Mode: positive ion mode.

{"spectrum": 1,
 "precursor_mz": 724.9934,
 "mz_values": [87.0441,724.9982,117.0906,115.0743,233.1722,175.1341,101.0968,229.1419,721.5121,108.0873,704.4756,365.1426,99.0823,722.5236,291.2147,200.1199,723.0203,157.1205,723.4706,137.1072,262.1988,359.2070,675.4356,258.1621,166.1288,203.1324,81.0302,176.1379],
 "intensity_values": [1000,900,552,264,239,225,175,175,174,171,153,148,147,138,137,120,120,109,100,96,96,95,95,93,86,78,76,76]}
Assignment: Small ions: 137.1072 C8H13N2+, 101.0968 C6H13O+, 87.0441 C4H7O2+. RT = 514 s

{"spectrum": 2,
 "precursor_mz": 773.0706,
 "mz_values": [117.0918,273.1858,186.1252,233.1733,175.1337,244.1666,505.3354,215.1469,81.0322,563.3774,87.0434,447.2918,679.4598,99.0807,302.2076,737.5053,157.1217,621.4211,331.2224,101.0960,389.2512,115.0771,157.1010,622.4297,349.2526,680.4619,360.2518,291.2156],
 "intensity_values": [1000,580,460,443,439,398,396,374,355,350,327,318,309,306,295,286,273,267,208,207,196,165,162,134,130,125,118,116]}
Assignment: Small ions: 157.1010 C12H13+, 117.0918 C6H13O2+, 99.0807 C6H11O+, 87.0434 C4H7O2+. RT = 515 s

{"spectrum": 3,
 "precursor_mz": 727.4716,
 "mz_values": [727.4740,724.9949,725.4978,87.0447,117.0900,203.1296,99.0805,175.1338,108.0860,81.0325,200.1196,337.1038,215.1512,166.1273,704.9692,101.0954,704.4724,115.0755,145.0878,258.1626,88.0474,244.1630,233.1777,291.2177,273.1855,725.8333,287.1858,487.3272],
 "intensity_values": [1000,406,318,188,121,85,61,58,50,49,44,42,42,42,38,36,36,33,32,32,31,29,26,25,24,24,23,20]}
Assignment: Small ions: 115.0755 C6H11O2+, 87.0447 C4H7O2+. RT = 516 s

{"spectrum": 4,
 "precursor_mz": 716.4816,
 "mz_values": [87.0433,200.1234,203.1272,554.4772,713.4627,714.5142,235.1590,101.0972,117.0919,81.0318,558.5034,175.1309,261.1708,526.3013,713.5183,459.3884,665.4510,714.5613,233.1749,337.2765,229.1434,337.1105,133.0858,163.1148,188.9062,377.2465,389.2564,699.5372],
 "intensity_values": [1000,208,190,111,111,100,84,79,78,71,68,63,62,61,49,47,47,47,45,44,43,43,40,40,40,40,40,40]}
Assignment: Small ions: 117.0919 C6H13O2+, 87.0433 C4H7O2+. RT = 517 s

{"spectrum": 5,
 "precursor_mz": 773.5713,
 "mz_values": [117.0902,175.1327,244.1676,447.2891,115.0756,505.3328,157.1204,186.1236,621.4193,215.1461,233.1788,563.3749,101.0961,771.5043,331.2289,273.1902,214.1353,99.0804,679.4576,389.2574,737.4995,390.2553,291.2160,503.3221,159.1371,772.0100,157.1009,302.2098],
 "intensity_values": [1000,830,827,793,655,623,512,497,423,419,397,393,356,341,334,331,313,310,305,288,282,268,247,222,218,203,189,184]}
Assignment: Small ions: 157.1009 C12H13+, 115.0756 C6H11O2+. RT = 517 s

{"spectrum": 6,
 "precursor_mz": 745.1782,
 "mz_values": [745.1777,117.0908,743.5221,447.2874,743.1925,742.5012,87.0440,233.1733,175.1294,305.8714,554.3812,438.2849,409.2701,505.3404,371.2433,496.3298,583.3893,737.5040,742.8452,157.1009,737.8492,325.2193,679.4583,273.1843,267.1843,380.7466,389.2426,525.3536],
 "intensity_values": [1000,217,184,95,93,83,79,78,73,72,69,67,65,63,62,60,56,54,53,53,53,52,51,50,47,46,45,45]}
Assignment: Small ions: 157.1009 C12H13+, 87.0440 C4H7O2+. RT = 518 s

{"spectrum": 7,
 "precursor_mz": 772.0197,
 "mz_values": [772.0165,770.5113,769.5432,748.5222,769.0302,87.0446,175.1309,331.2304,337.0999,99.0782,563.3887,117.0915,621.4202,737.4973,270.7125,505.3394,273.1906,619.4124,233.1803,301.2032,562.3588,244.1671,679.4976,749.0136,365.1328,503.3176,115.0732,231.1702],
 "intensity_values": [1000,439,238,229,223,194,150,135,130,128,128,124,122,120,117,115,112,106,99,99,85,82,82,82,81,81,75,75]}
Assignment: Small ions: 117.0915 C6H13O2+, 87.0446 C4H7O2+. RT = 520 s

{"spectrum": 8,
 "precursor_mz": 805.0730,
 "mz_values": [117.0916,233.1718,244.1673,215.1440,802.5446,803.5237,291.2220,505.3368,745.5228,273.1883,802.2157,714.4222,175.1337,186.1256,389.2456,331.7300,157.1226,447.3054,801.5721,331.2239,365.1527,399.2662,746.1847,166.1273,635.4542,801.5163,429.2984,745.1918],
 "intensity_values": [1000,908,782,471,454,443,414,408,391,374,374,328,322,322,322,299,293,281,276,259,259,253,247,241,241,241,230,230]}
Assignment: Small ions: 157.1226 C9H17O2+, 117.0916 C6H13O2+. RT = 521 s

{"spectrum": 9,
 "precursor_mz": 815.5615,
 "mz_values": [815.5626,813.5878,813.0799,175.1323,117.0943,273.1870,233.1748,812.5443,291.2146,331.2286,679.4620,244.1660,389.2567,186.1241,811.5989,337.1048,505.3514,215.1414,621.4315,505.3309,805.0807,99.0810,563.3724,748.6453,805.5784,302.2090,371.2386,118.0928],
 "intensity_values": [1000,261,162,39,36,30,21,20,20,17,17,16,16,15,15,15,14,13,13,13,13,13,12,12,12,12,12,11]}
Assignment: Best ion formula, uncertain: C42H82NNaO10P+. The selected precursor is its M+1 isotope peak. RT = 522 s

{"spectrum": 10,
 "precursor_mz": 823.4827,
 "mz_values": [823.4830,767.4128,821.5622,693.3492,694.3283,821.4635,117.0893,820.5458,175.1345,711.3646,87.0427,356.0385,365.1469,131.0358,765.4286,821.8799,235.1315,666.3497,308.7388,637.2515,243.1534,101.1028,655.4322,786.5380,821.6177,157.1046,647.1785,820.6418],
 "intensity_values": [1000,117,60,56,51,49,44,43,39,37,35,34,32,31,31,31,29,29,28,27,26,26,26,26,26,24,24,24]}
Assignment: Best ion formula, uncertain: C42H72NaO14+. This scan alone may not settle the call. RT = 524 s

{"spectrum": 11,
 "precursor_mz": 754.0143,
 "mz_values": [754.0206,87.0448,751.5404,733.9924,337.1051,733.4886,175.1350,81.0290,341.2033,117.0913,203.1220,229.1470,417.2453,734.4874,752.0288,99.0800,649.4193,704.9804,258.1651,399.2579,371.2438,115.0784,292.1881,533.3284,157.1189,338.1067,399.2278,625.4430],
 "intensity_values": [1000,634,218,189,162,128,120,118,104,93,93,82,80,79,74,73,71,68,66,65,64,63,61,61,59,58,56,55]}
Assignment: Small ions: 117.0913 C6H13O2+, 87.0448 C4H7O2+. RT = 525 s

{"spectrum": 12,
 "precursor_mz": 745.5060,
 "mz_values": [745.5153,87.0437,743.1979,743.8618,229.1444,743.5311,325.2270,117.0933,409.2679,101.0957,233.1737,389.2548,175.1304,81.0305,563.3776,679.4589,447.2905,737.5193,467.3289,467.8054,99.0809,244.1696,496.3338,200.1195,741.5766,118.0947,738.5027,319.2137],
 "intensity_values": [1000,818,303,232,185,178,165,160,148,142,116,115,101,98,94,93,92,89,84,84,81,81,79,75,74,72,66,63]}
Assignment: Small ions: 99.0809 C6H11O+, 87.0437 C4H7O2+. RT = 525 s

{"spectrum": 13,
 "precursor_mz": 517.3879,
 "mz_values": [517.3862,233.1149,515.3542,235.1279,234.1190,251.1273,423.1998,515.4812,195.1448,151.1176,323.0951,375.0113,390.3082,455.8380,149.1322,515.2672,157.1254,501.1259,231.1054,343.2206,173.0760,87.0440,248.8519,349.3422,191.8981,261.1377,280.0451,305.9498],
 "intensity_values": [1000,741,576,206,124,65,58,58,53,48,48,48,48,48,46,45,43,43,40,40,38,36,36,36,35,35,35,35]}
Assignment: Best ion formula, uncertain: C30H54NaO5+. This scan alone may not settle the call. RT = 526 s

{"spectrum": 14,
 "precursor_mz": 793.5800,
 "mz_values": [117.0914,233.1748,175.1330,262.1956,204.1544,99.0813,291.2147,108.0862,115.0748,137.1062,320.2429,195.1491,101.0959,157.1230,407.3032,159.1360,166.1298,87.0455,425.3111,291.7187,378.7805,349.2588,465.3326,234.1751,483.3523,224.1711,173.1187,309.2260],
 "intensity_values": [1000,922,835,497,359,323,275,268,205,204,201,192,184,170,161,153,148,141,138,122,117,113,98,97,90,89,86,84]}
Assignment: Small ions: 157.1230 C9H17O2+, 117.0914 C6H13O2+, 99.0813 C6H11O+. RT = 526 s

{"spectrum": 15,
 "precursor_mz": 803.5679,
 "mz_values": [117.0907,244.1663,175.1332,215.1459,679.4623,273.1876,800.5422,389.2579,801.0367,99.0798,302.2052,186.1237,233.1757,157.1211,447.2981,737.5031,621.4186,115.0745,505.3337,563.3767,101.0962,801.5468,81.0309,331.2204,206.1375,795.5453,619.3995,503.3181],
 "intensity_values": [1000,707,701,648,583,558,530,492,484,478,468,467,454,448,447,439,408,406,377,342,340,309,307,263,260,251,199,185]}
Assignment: Small ions: 101.0962 C6H13O+. RT = 528 s

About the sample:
Organism or sample type: Homo sapiens
MS platform: maXis
Run details: material: feces
Data set: Danone fermentation study
Repository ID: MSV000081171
